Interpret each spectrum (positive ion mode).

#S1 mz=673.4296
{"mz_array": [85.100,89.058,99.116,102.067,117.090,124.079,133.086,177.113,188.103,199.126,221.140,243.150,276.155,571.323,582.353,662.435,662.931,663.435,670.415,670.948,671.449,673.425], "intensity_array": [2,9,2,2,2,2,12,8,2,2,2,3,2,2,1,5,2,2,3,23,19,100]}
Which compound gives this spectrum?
Low-mass fragments fit 99.116 C7H15+. Formula: undetermined. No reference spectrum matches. RT 372 s.

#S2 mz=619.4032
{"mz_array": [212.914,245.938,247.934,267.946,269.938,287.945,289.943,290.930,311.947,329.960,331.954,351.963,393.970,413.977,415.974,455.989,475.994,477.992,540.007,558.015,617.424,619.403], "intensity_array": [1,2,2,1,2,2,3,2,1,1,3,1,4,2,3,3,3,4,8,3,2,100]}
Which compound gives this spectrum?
Tentative composition C30H60NaO11+. This scan alone may not settle the call. RT 366 s.

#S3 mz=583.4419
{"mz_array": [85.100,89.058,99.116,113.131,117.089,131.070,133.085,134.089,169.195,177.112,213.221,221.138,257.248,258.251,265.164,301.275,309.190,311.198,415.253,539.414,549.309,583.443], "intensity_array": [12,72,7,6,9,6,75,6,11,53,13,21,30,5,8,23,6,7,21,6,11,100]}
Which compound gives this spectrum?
Tentatively Polidocanol, CCCCCCCCCCCCOCCOCCOCCOCCOCCOCCOCCOCCOCCO or a related isomer (C30H62O10, [M+H]+). Class: Organooxygen compounds. RT 385 s.
Candidates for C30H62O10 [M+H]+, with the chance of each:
0.58 Polidocanol, CCCCCCCCCCCCOCCOCCOCCOCCOCCOCCOCCOCCOCCO
0.42 not listed
Peak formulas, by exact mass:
85.100: C6H13+
99.116: C7H15+
131.070: C6H11O3+
133.085: C6H13O3+
169.195: C12H25+
177.112: C8H17O4+
213.221: C14H29O+
221.138: C10H21O5+
257.248: C16H33O2+
265.164: C12H25O6+
301.275: C18H37O3+
415.253: C18H39O10+
539.414: C28H59O9+ (loss of C2H4O)
583.443: precursor

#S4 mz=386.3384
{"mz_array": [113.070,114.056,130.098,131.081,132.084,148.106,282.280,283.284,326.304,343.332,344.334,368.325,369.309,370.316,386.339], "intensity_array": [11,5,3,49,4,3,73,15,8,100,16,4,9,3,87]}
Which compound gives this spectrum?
Neutral losses: HNCO to 343.332. Candidate ion formulas, none certain: C21H44N3O3+ (score 0.89, explains 47%). If right, neutral C21H43N3O3, [M+H]+. Under C21H44N3O3+: peaks explained: 343.332 C20H43N2O2+, 282.280 C18H36NO+, 131.081 C5H11N2O2+, 114.056 C5H8NO2+. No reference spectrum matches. RT 371 s.

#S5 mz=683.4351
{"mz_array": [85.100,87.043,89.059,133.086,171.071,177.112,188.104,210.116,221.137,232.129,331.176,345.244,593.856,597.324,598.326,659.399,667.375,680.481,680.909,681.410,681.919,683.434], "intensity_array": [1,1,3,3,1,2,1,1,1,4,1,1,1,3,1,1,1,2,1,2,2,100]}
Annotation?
Tentative composition C37H63O11+. This scan alone may not settle the call. RT 373 s.

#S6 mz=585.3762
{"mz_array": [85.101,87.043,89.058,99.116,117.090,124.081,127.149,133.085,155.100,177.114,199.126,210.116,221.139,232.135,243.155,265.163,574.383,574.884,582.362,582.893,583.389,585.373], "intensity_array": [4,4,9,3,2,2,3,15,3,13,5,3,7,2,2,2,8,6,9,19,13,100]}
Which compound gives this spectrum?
Tentative composition C33H54NaO7+. This scan alone may not settle the call. RT 373 s.

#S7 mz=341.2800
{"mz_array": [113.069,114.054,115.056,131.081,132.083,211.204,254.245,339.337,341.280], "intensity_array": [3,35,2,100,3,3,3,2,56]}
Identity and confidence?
Ion C19H37N2O3+, likely [M+H]+ of C19H36N2O3; structure open. This scan alone may not settle the call. RT 361 s.
Peak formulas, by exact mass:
114.054: C5H8NO2+
131.081: C5H11N2O2+
341.280: precursor

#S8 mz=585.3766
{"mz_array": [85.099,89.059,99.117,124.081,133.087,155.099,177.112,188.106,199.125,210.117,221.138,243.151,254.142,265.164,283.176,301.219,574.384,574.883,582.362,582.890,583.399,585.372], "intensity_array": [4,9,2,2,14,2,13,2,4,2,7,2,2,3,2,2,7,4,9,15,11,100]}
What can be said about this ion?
Low-mass fragments fit 133.087 C6H13O3+, 99.117 C7H15+. Formula: undetermined. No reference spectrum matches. RT 375 s.

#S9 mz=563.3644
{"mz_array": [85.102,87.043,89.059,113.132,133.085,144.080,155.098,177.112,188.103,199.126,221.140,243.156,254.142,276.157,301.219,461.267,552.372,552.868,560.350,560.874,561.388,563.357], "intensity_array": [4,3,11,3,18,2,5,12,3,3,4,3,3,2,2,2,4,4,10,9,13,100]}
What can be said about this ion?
Low-mass fragments fit 144.080 C10H10N+, 113.132 C8H17+, 85.102 C6H13+. Formula: undetermined. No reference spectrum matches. RT 375 s.

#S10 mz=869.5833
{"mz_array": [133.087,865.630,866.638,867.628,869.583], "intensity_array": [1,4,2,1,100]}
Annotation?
Tentative composition C42H86NaO16+. This ion alone may not settle the call. RT 381 s.

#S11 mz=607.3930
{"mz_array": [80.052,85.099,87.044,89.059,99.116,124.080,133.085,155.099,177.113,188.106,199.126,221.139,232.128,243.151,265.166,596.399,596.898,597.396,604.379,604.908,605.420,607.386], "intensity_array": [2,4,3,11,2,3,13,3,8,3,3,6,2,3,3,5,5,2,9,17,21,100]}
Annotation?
Low-mass fragments fit 99.116 C7H15+, 87.044 C4H7O2+. Formula: undetermined. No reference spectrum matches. RT 372 s.

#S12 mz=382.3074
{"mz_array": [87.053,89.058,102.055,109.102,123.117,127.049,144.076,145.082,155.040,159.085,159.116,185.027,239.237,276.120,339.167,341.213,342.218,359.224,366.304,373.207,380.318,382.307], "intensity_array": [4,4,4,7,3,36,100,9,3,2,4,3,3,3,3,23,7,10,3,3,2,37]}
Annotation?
Tentative composition C21H40N3O3+. This scan alone may not settle the call. RT 358 s.
Peak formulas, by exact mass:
102.055: C4H8NO2+
109.102: C8H13+
144.076: C5H10N3O2+
382.307: precursor

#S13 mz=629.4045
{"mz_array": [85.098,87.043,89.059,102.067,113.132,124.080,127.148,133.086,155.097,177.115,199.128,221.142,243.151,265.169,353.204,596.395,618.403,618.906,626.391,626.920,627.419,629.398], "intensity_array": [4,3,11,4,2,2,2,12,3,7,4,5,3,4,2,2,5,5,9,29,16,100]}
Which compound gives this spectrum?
Low-mass fragments fit 127.148 C9H19+, 113.132 C8H17+, 89.059 C4H9O2+. Formula: undetermined. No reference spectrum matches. RT 372 s.

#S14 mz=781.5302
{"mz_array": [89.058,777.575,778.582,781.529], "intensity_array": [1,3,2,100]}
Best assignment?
Tentative composition C38H78NaO14+. This ion alone may not settle the call. RT 381 s.

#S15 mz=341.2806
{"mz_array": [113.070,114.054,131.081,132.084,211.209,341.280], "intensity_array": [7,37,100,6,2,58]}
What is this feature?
Ion C19H37N2O3+, likely [M+H]+ of C19H36N2O3; structure open. This scan alone may not settle the call. RT 362 s.
Peak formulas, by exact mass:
114.054: C5H8NO2+
131.081: C5H11N2O2+
341.280: precursor

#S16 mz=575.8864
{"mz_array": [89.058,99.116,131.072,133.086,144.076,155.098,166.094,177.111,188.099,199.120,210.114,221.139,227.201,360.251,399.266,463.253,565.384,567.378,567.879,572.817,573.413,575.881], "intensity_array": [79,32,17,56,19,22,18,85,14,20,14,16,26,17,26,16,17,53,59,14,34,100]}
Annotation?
Low-mass fragments fit 144.076 C5H10N3O2+, 133.086 C6H13O3+. Formula: undetermined. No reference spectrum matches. RT 360 s.

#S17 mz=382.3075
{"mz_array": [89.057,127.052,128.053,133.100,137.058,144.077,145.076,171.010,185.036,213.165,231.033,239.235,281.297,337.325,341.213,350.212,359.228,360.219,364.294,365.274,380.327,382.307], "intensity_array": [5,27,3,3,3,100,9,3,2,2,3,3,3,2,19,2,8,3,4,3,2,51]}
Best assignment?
Tentative composition C21H40N3O3+. This scan alone may not settle the call. RT 360 s.
Peak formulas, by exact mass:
144.077: C5H10N3O2+
145.076: C9H9N2+
382.307: precursor

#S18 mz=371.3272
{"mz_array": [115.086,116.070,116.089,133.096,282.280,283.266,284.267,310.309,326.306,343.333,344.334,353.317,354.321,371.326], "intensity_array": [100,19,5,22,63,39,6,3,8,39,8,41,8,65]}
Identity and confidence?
Tentative composition C21H43N2O3+. This scan alone may not settle the call. RT 375 s.
Peak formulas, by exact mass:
115.086: C5H11N2O+
116.070: C5H10NO2+
282.280: C18H36NO+ (loss of C3H7NO2)
326.306: C20H40NO2+ (loss of CH3NO)
343.333: C20H43N2O2+ (loss of CO)
353.317: C21H41N2O2+ (loss of H2O)
371.326: precursor

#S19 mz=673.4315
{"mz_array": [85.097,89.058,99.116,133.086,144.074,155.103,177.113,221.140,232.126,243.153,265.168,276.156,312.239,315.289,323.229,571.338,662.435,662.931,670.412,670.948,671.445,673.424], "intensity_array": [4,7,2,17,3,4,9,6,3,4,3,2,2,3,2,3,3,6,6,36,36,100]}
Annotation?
Low-mass fragments fit 133.086 C6H13O3+, 99.116 C7H15+. Formula: undetermined. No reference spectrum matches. RT 370 s.

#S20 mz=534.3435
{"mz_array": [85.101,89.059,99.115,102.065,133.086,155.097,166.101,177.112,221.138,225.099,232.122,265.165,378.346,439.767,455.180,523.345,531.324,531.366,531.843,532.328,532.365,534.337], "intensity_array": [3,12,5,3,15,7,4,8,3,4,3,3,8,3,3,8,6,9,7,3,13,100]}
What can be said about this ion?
Low-mass fragments fit 133.086 C6H13O3+, 85.101 C6H13+. Formula: undetermined. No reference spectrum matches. RT 360 s.

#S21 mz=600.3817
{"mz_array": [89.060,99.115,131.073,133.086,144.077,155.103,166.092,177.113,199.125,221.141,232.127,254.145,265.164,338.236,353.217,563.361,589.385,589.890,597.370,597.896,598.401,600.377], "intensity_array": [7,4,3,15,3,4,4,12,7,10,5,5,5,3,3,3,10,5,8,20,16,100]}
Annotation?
Low-mass fragments fit 144.077 C5H10N3O2+, 89.060 C4H9O2+. Formula: undetermined. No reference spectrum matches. RT 359 s.

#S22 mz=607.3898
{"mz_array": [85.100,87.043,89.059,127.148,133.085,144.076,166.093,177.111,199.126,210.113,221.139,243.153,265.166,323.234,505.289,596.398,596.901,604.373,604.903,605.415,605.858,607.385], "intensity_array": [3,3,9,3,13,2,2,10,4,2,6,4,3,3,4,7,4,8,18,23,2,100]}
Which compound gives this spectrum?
Low-mass fragments fit 144.076 C5H10N3O2+, 127.148 C9H19+, 89.059 C4H9O2+. Formula: undetermined. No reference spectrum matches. RT 373 s.
